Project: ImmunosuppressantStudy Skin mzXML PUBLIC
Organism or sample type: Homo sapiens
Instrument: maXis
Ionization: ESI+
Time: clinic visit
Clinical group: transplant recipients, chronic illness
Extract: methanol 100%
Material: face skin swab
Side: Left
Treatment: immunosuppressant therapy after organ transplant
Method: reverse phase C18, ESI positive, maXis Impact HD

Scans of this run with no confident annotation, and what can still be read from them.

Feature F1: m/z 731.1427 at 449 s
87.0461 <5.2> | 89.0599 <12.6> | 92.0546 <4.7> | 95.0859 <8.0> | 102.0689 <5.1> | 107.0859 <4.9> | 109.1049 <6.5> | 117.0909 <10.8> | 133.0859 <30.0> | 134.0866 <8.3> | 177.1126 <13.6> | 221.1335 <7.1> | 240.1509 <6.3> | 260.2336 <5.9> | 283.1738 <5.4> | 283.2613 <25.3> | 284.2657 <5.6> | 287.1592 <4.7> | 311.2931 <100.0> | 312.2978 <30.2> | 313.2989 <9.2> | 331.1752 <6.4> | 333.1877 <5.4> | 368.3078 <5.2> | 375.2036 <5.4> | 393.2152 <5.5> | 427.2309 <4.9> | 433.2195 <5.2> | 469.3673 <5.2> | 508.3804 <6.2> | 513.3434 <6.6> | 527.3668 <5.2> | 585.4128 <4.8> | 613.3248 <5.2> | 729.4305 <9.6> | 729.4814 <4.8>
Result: By mass alone: 95.0859 C7H11+, 89.0599 C4H9O2+.

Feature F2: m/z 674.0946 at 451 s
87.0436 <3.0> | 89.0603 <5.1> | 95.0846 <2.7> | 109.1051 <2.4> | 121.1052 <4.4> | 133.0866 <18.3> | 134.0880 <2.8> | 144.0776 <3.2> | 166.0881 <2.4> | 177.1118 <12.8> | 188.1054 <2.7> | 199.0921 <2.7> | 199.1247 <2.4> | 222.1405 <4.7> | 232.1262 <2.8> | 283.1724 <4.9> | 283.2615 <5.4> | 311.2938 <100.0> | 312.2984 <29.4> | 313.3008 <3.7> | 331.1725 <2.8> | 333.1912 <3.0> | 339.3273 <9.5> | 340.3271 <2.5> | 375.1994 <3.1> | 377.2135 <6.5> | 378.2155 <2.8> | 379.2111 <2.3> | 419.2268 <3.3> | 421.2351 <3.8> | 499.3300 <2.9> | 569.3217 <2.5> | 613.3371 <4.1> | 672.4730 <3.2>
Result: By mass alone: 89.0603 C4H9O2+.

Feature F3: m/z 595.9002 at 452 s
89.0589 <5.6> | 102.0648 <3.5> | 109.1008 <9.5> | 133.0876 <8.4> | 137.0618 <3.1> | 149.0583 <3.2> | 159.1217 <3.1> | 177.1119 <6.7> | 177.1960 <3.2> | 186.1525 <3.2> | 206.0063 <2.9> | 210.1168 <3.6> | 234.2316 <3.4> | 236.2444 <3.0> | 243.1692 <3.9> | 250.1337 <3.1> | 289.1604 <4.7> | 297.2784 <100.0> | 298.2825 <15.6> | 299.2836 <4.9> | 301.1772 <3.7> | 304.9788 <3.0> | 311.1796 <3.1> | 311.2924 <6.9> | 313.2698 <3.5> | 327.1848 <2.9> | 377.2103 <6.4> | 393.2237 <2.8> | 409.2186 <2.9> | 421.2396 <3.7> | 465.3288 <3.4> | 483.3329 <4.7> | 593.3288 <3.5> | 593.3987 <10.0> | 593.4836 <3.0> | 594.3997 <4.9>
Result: By mass alone: 109.1008 C8H13+, 89.0589 C4H9O2+.
